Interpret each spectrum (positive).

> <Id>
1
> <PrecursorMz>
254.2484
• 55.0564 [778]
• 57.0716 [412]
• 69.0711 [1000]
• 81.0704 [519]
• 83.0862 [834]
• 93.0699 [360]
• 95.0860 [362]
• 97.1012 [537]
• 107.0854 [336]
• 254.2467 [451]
Ion formula C16H32NO+; adduct and structure open. tR 8.1 min.
Assigned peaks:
- 81.0704 C6H9+
- 83.0862 C6H11+
- 93.0699 C7H9+
- 95.0860 C7H11+
- 97.1012 C7H13+
- 107.0854 C8H11+
- 254.2467 precursor

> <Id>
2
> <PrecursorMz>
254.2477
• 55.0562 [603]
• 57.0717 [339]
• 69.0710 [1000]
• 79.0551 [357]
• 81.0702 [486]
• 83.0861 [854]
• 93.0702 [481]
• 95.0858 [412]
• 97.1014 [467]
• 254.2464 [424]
Ion formula C16H32NO+; adduct and structure open. tR 8.1 min.
Assigned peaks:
- 79.0551 C6H7+
- 81.0702 C6H9+
- 83.0861 C6H11+
- 93.0702 C7H9+
- 95.0858 C7H11+
- 97.1014 C7H13+
- 254.2464 precursor

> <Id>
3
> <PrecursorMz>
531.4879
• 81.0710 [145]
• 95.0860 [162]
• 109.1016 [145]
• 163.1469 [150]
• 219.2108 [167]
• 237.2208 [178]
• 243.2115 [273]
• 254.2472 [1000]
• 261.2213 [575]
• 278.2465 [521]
Tentative formulas, best first: C34H63N2O2+, score 0.66. If right, neutral C34H62N2O2, [M+H]+. If C34H63N2O2+: fragments: 278.2465 C18H32NO+, 261.2213 C18H29O+, 254.2472 C16H32NO+, 243.2115 C18H27+, 237.2208 C16H29O+, 219.2108 C16H27+, 109.1016 C8H13+, 95.0860 C7H11+. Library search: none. tR 8.1 min.

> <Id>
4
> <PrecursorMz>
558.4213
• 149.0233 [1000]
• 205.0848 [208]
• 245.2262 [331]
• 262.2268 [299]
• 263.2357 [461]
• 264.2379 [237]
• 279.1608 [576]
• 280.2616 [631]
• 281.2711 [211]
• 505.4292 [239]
No formula scored well. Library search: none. tR 8.3 min.

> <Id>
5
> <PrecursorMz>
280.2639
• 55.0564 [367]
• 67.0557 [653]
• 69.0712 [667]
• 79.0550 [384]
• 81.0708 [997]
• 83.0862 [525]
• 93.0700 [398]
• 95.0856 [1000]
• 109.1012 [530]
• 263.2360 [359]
Tentatively the lipid FA 18:2 amide (C18H33NO, [M+H]+). tR 8.3 min.
Assigned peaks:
- 79.0550 C6H7+
- 81.0708 C6H9+
- 83.0862 C6H11+
- 93.0700 C7H9+
- 95.0856 C7H11+
- 109.1012 C8H13+
- 263.2360 C18H31O+ loss of NH3

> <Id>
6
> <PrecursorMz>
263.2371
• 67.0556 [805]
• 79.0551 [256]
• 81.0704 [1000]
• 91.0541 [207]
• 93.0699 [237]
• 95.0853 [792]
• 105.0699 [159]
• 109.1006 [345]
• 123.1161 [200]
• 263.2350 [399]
Ion formula C18H31O+; adduct and structure open. Class: Fatty Acyls. tR 8.4 min.
Assigned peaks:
- 79.0551 C6H7+
- 81.0704 C6H9+
- 91.0541 C7H7+
- 93.0699 C7H9+
- 95.0853 C7H11+
- 105.0699 C8H9+
- 109.1006 C8H13+
- 123.1161 C9H15+
- 263.2350 precursor

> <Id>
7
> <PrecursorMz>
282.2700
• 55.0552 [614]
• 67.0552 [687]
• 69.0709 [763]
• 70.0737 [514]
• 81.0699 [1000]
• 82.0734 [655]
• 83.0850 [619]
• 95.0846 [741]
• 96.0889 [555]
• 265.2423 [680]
Tentative composition C18H34NO+. What was isolated is the M+2 isotope of that ion. tR 8.4 min.

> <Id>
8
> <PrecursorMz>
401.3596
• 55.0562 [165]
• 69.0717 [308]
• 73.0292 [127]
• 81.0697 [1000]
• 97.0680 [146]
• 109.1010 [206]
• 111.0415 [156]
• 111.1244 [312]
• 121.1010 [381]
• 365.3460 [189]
Likely formula C24H48O4 ([M+H]+, ion C24H49O4+). A better scan would help confirm this. tR 8.3 min.
Possible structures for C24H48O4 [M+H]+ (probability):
- 14,17-dihydroxytetracosanoic acid, CCCCCCCC(O)CCC(O)CCCCCCCCCCCCC(=O)O (0.04)
- 10,13-dihydroxytetracosanoic acid, CCCCCCCCCCCC(O)CCC(O)CCCCCCCCC(=O)O (0.04)
- 15,18-dihydroxytetracosanoic acid, CCCCCCC(O)CCC(O)CCCCCCCCCCCCCC(=O)O (0.03)
- 11,14-dihydroxytetracosanoic acid, CCCCCCCCCCC(O)CCC(O)CCCCCCCCCC(=O)O (0.03)
- other (0.86)
Assigned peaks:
- 73.0292 C3H5O2+
- 81.0697 C6H9+
- 109.1010 C8H13+
- 121.1010 C9H13+

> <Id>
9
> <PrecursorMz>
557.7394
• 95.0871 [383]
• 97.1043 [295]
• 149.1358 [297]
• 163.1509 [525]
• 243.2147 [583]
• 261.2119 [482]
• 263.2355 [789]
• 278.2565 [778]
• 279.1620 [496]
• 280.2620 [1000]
No formula scored well. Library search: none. tR 8.3 min.

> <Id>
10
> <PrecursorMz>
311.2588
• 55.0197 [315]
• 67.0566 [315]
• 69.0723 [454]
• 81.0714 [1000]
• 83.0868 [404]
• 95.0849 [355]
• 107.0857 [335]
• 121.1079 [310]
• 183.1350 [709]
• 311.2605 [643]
Fragments with one fitting formula: 107.0857 C8H11+, 95.0849 C7H11+. No formula scored well. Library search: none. tR 8.2 min.

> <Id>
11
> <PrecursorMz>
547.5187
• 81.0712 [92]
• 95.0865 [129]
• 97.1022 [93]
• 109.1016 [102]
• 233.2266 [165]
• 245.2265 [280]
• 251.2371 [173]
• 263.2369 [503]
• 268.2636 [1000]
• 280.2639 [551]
Tentative formulas, best first: C35H67N2O2+, score 0.59. If C35H67N2O2+: fragment formulas: 280.2639 C18H34NO+, 268.2636 C17H34NO+, 263.2369 C18H31O+, 251.2371 C17H31O+, 245.2265 C18H29+, 233.2266 C17H29+, 109.1016 C8H13+, 95.0865 C7H11+. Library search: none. tR 8.5 min.

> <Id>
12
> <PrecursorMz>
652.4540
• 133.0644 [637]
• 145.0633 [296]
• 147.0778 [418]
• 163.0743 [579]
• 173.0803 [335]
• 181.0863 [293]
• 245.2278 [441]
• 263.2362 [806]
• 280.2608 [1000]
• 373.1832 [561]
No formula scored well. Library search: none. tR 8.4 min.

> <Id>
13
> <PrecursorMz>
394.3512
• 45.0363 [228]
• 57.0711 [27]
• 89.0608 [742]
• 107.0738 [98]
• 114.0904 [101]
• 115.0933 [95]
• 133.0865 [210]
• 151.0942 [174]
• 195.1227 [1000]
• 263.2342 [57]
[M+NH4]+ of C21H44O5; a weak lead is 2-[2-[2-(2-tridecoxyethoxy)ethoxy]ethoxy]ethanol, CCCCCCCCCCCCCOCCOCCOCCOCCO or something close to it. Class: Organooxygen compounds. A better scan would help confirm this. tR 8.4 min.
Possible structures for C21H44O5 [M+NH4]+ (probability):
- 2-[2-[2-(2-tridecoxyethoxy)ethoxy]ethoxy]ethanol, CCCCCCCCCCCCCOCCOCCOCCOCCO (0.58)
- other (0.42)
Assigned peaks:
- 195.1227 C8H19O5+

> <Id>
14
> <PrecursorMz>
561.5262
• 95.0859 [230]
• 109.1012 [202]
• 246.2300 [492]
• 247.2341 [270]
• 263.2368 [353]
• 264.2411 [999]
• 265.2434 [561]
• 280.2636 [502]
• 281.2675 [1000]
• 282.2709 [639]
Tentative composition C36H67N2O2+. What was isolated is the M+2 isotope of that ion. tR 8.4 min.

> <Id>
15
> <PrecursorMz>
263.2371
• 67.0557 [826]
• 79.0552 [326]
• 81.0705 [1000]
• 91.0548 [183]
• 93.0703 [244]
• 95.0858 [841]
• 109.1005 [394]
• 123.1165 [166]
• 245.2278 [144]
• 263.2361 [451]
Ion formula C18H31O+; adduct and structure open. Class: Fatty Acyls. tR 8.4 min.
Assigned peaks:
- 79.0552 C6H7+
- 81.0705 C6H9+
- 91.0548 C7H7+
- 93.0703 C7H9+
- 95.0858 C7H11+
- 109.1005 C8H13+
- 123.1165 C9H15+
- 245.2278 C18H29+ loss of H2O
- 263.2361 precursor

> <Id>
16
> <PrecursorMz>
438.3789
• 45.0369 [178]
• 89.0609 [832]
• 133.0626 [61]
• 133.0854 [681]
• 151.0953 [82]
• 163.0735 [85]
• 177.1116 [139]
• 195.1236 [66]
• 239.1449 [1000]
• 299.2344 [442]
Ion formula C23H52NO6+; adduct and structure open. A better scan would help confirm this. tR 8.3 min.

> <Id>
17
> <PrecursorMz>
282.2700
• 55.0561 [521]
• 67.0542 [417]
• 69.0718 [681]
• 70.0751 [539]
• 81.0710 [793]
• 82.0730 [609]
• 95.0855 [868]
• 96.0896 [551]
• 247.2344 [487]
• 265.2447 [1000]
Tentative composition C18H34NO+. What was isolated is the M+2 isotope of that ion. tR 8.3 min.

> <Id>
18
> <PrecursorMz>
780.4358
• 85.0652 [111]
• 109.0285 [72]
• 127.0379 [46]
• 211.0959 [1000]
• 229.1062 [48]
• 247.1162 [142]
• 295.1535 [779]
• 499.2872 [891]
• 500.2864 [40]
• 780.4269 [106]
[M+NH4]+ of C37H62O16; a weak lead is CCC(C)C(=O)OC1C(COC(=O)CC(C)C)OC(COC(=O)CC(C)C)(OC2OC(CO)C(O)C(O)C2OC(=O)CC(C)C)C1OC(=O)CC(C)C or something close to it. Class: Saccharolipids. tR 8.1 min.
Possible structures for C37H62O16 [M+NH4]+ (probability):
- CC(C)CC(=O)OCC1OC(COC(=O)CC(C)C)(OC2OC(CO)C(O)C(O)C2OC(=O)CC(C)C)C(OC(=O)CC(C)C)C1OC(=O)CC(C)C (0.07)
- CCC(C)C(=O)OC1C(COC(=O)CC(C)C)OC(COC(=O)CC(C)C)(OC2OC(CO)C(O)C(O)C2OC(=O)CC(C)C)C1OC(=O)CC(C)C (0.05)
- CCC(C)C(=O)OCC1(OC2OC(CO)C(O)C(O)C2OC(=O)CC(C)C)OC(COC(=O)CC(C)C)C(OC(=O)CC(C)C)C1OC(=O)CC(C)C (0.04)
- other (0.84)
Assigned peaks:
- 85.0652 C5H9O+
- 109.0285 C6H5O2+
- 127.0379 C6H7O3+
- 211.0959 C11H15O4+
- 229.1062 C11H17O5+
- 247.1162 C11H19O6+
- 295.1535 C16H23O5+
- 499.2872 C26H43O9+
- 500.2864 C25H42NO9+

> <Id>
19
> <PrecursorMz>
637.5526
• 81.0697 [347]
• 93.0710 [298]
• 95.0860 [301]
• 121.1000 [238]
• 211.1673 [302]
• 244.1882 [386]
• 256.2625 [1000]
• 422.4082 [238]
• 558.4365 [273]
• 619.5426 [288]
Tentative composition C38H73N2O5+. A better scan would help confirm this. tR 8.5 min.

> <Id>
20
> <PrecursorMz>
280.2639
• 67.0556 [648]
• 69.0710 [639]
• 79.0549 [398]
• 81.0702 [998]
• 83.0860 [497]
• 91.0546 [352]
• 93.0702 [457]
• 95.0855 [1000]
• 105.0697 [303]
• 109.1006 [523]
Tentatively the lipid FA 18:2 amide (C18H33NO, [M+H]+). tR 8.4 min.
Assigned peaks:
- 79.0549 C6H7+
- 81.0702 C6H9+
- 83.0860 C6H11+
- 91.0546 C7H7+
- 93.0702 C7H9+
- 95.0855 C7H11+
- 105.0697 C8H9+
- 109.1006 C8H13+

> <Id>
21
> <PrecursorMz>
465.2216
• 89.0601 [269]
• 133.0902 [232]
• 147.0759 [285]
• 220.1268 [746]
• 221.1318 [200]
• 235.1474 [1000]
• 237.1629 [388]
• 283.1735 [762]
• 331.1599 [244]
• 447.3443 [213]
Fragments with one fitting formula: 147.0759 C5H11N2O3+, 89.0601 C4H9O2+. Often a marker: 89.0601 (polyethylene glycol unit); isomers are possible. No formula scored well. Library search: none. tR 8.3 min.

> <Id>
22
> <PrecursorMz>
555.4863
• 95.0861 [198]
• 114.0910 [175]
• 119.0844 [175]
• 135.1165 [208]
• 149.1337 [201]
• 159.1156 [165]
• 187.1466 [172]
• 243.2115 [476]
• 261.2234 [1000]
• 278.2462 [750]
Tentative composition C36H63N2O2+. tR 8.1 min.
Assigned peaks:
- 95.0861 C7H11+
- 114.0910 C6H12NO+
- 119.0844 C9H11+
- 135.1165 C10H15+
- 243.2115 C18H27+
- 278.2462 C18H32NO+

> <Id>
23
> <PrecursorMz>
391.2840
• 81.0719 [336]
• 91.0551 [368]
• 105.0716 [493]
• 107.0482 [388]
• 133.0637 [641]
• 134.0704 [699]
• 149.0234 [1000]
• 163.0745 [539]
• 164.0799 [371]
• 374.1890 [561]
Tentative composition C24H39O4+. tR 8.3 min.

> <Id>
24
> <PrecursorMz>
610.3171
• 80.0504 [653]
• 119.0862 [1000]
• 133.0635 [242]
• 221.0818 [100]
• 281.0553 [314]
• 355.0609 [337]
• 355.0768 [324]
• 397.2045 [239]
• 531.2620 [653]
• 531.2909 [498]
Fragments with one fitting formula: 119.0862 C9H11+, 80.0504 C5H6N+. No formula scored well. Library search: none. tR 8.1 min.

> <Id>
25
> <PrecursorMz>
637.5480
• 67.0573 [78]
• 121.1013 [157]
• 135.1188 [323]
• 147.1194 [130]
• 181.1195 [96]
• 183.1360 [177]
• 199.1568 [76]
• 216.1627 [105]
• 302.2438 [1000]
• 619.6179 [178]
Tentative composition C38H73N2O5+. A better scan would help confirm this. tR 8.4 min.
Assigned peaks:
- 121.1013 C9H13+
- 216.1627 C14H20N2+•

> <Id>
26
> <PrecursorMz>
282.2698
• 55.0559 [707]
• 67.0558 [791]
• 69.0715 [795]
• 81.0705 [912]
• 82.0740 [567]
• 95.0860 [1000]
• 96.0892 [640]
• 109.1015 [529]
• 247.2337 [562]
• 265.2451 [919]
Ion formula C18H34NO+; adduct and structure open. What was isolated is the M+2 isotope of that ion. tR 8.4 min.

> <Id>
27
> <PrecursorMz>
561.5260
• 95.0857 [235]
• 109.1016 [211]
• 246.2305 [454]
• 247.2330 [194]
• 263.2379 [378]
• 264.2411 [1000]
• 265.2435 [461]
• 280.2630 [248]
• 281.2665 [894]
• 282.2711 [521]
Tentative composition C36H67N2O2+. What was isolated is the M+2 isotope of that ion. tR 8.4 min.

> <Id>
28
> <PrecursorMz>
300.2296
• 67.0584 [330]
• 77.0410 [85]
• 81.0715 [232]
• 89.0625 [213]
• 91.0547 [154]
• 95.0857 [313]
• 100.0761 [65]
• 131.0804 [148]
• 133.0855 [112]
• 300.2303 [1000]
Ion formula C18H31NNaO+; adduct and structure open. Another ion of the same compound would help confirm this. tR 8.1 min.

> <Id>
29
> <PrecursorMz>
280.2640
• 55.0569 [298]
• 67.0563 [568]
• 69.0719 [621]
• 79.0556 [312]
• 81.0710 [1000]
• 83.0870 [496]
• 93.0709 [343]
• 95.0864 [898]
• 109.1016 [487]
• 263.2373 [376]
Ion formula C18H34NO+; adduct and structure open. Class: Fatty Acyls. tR 8.3 min.
Assigned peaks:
- 93.0709 C7H9+
- 95.0864 C7H11+
- 109.1016 C8H13+
- 263.2373 C18H31O+ loss of NH3

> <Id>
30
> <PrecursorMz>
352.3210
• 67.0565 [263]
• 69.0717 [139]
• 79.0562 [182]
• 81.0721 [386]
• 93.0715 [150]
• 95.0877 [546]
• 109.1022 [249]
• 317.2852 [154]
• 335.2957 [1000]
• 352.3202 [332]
Ion formula C22H42NO2+; adduct and structure open. A better scan would help confirm this. tR 8.2 min.

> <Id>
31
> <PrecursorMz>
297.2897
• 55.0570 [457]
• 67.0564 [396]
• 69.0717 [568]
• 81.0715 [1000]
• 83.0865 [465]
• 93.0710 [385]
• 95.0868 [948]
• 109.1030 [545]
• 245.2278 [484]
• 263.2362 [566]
Ion formula C18H37N2O+; adduct and structure open. Another ion of the same compound would help confirm this. Some main peaks are unassigned, so the spectrum may be mixed. tR 8.3 min.

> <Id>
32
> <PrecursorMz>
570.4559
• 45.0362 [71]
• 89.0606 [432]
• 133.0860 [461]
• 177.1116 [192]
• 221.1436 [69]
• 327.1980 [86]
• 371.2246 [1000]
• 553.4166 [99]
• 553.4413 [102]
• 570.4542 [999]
Tentative composition C29H64NO9+. A better scan would help confirm this. tR 8.2 min.

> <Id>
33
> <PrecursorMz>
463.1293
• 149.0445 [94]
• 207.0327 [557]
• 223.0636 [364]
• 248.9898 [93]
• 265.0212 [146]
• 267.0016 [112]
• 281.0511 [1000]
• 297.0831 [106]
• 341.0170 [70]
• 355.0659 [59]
Reads as siloxane background ion. tR 8.1 min.

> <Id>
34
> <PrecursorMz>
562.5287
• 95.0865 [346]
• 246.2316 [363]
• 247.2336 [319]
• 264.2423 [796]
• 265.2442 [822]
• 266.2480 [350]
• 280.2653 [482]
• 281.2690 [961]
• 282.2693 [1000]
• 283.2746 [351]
Fragments with one fitting formula: 95.0865 C7H11+. No formula scored well. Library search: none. tR 8.4 min.

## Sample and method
Source given for the study: unidentified soil organisms
Instrument: TripleTOF 5600
Study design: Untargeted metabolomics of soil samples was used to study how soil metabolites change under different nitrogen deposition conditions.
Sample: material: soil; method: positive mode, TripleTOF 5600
Study: Nitrogen deposition soil samples
Accession: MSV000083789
